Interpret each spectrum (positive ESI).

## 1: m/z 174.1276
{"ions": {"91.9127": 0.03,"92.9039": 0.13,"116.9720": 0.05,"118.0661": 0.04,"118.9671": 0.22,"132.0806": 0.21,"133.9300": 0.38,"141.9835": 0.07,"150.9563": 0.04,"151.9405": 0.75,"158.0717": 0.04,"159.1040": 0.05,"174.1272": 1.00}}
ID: Ion formula probably C12H16N+. This scan alone may not settle the call. Retention 509 s.

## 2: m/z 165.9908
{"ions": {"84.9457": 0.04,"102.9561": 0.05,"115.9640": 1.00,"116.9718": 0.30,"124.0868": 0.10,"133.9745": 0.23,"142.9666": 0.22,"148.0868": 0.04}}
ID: Likely inorganic or metal-containing ion. Confidence 0.80. Retention 495 s.

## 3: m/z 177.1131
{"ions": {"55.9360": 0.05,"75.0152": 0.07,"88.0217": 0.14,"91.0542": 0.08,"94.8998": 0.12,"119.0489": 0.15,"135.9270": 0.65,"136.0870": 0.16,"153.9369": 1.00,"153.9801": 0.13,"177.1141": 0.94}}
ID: Ion formula probably C9H13N4+. This scan alone may not settle the call. Some main peaks are unassigned, so the spectrum may be mixed. Retention 507 s.

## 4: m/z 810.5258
{"ions": {"71.0731": 0.04,"86.0964": [0.27, "C5H12N+"],"146.9814": 0.28,"184.0732": [1.00, "C5H15NO4P+"]}}
ID: Ion C44H77NO10P+, likely [M+H]+ of C44H76NO10P; structure open. Class: Glycerophospholipids. Confidence 0.89. Retention 508 s.
Possible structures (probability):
- CCCCCCCCCCCCCCCC(=O)OCC(COP(=O)([O-])OCC[N+](C)(C)C)OC(=O)CCCC=CCC1C=CC(=O)C1=CC1OC1CCCCC as [M+H]+ 0.04
- CCCCCC=CC=CC(=O)CCCCCCCC(=O)OC(COC(=O)CCCCCCCCc1oc(CCC)c(C)c1C)COP(=O)(O)OCC[N+](C)(C)C as [M+H]+ 0.03
- CCC=CCC(O)C=CC=CCCCCCCCC(=O)OC(COC(=O)CCCCCCCCc1oc(CCC)c(C)c1C)COP(=O)(O)OCC[N+](C)(C)C as [M+H]+ 0.03
- CCC=CCC(O)C=CC=CCCCCCCCC(=O)OCC(COP(=O)(O)OCC[N+](C)(C)C)OC(=O)CCCCCCCCc1oc(CCC)c(C)c1C as [M+H]+ 0.03
- not listed 0.87

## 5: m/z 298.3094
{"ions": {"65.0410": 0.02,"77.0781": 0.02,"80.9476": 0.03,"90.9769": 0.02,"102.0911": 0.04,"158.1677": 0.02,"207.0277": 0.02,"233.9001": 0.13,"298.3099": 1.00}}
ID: Ion formula probably C19H40NO+. Retention 514 s.

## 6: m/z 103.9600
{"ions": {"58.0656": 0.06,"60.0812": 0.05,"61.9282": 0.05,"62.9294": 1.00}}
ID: Likely inorganic or metal-containing ion. This scan alone may not settle the call. Confidence 0.78. Retention 513 s.

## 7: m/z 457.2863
{"ions": {"118.0999": 0.06,"158.1117": 0.06,"184.1288": 0.07,"236.8085": 0.08,"289.0988": [0.13, "C16H18O3P+"],"296.1788": 0.07,"298.2877": 0.07,"345.1607": [0.51, "C20H26O3P+"],"401.2240": [1.00, "C24H34O3P+ loss of C4H8"],"457.2843": [0.12, "C28H42O3P+ (precursor)"]}}
ID: Ion formula probably C28H42O3P+. Confidence 0.71. Retention 517 s.
Possible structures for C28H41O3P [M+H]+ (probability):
- CC(C)(C)c1cc(C(C)(C)C)c2op(O)oc3c(C(C)(C)C)cc(C(C)(C)C)cc3c2c1 0.27
- not listed 0.73

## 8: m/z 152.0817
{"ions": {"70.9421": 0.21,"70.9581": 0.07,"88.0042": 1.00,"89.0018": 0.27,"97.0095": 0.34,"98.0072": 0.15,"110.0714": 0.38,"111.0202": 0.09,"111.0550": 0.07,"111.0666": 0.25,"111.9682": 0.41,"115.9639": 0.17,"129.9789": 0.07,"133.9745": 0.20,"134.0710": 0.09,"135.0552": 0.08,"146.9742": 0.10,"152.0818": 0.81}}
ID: Ion formula probably C7H10N3O+. Retention 505 s.

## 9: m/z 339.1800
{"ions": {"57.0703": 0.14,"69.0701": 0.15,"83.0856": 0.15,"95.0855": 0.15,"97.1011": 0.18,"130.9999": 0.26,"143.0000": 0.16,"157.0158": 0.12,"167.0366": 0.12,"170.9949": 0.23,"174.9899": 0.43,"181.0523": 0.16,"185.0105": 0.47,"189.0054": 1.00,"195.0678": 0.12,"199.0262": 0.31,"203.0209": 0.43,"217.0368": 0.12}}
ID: Ion formula probably C18H27O6+. The call may need more than this one scan. Some main peaks are unassigned, so the spectrum may be mixed. Retention 501 s.

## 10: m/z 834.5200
{"ions": {"86.0964": [0.20, "C5H12N+"],"124.9997": 0.05,"146.9823": [0.10, "C2H5NaO4P+"],"184.0731": 1.00,"651.4610": 0.05}}
ID: Ion formula probably C44H78NNaO10P+. This ion alone may not settle the call. Confidence 0.75. Retention 492 s.

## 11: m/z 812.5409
{"ions": {"71.0731": 0.05,"71.0857": [0.05, "C5H11+"],"86.0964": [0.72, "C5H12N+"],"146.9816": [0.40, "C2H5NaO4P+"],"184.0731": 1.00,"629.4748": 0.26,"630.4785": 0.04,"753.4650": [0.05, "C39H71NaO10P+ loss of C3H9N"]}}
ID: Ion formula probably C42H80NNaO10P+. Confidence 0.57. Retention 494 s.

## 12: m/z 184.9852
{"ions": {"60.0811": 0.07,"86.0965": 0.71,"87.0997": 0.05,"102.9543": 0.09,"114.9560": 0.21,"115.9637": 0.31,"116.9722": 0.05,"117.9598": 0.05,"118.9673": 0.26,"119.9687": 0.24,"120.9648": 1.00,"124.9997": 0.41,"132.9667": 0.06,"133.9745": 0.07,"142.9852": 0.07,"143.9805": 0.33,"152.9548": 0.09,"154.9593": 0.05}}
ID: Likely inorganic or metal-containing ion. Confidence 0.80. Retention 495 s.

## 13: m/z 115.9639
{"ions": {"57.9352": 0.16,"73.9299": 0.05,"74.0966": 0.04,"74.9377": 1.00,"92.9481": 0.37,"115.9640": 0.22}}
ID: Likely inorganic or metal-containing ion. Confidence 0.80. Retention 513 s.

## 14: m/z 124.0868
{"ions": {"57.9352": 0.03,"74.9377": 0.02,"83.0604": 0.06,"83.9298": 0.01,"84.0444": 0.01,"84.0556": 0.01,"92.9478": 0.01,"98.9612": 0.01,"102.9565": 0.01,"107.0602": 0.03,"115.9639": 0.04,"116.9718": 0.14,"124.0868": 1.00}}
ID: Composition C6H10N3+; not identified further. Retention 504 s.

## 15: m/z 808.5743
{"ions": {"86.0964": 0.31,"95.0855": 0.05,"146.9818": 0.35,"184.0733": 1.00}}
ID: Ion formula probably C44H82NNaO8P+. What was isolated is the M+2 isotope of that ion. Confidence 0.64. Retention 493 s.

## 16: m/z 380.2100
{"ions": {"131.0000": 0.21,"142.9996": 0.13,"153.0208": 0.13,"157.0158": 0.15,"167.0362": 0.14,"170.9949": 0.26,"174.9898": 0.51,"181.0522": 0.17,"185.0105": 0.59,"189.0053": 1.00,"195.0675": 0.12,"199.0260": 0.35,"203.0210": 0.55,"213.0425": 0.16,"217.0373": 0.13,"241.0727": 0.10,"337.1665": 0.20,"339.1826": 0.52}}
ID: Likely metal adduct ion. Confidence 0.87. Retention 500 s.

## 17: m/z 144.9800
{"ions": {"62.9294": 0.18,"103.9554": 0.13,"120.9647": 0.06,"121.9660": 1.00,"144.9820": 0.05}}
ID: Likely inorganic or metal-containing ion. Confidence 0.80. Retention 509 s.

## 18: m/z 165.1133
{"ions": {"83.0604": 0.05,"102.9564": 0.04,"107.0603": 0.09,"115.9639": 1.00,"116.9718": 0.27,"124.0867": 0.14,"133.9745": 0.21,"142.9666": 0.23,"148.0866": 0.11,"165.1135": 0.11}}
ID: Ion formula probably C8H13N4+. Some main peaks are unassigned, so the spectrum may be mixed. Retention 508 s.

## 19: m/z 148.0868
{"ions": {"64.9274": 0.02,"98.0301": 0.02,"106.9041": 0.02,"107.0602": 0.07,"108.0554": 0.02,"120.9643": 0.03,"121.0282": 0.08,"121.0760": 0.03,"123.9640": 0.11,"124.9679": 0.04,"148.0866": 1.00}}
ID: Ion formula probably C8H10N3+. Retention 516 s.

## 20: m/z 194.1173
{"ions": {"58.0655": [0.16, "C3H8N+"],"112.9665": 0.04,"135.0439": [0.61, "C8H7O2+ loss of C3H9N"],"194.1172": [1.00, "C11H16NO2+ (precursor)"]}}
ID: [M]+ of C11H16NO2; best candidate, uncertain: (4-carboxyphenyl)methyl-trimethylazanium, C[N+](C)(C)Cc1ccc(C(=O)O)cc1. Confidence 0.58. Retention 503 s.
Possible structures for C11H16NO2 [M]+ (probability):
- (4-carboxyphenyl)methyl-trimethylazanium, C[N+](C)(C)Cc1ccc(C(=O)O)cc1 0.58
- (3-carboxyphenyl)methyl-trimethylazanium, C[N+](C)(C)Cc1cccc(C(=O)O)c1 0.06
- not listed 0.36

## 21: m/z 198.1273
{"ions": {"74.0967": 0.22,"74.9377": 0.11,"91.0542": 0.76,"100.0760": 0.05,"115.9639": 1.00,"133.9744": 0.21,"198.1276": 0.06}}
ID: Composition C14H16N+; not identified further. Some main peaks are unassigned, so the spectrum may be mixed. Retention 508 s.

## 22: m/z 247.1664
{"ions": {"57.0703": [0.20, "C4H9+"],"124.0869": [1.00, "C6H10N3+"],"149.0233": 0.06,"188.1193": 0.04}}
ID: Ion formula probably C12H19N6+. This scan alone may not settle the call. Confidence 0.90. Retention 514 s.

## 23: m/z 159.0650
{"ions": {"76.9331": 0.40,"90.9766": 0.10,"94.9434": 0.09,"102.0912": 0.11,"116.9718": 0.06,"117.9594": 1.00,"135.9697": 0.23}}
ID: Likely inorganic or metal-containing ion. Confidence 0.80. Retention 518 s.

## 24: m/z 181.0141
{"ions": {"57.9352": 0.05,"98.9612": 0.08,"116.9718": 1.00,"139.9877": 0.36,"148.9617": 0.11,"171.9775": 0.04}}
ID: Likely inorganic or metal-containing ion. Confidence 0.80. Retention 508 s.

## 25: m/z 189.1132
{"ions": {"148.9368": 0.06,"172.0861": [0.10, "C10H10N3+ loss of NH3"],"189.1141": [1.00, "C10H13N4+ (precursor)"]}}
ID: Ion C10H13N4+, likely [M+H]+ of C10H12N4; structure open. This scan alone may not settle the call. Confidence 0.88. Retention 518 s.

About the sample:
Source: Mus musculus
MS platform: Q Exactive
Preparation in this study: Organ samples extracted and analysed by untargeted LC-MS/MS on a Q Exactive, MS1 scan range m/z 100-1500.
This injection: sex: female; material: heart
Study: ABX 3D Mouse Plates 22-28
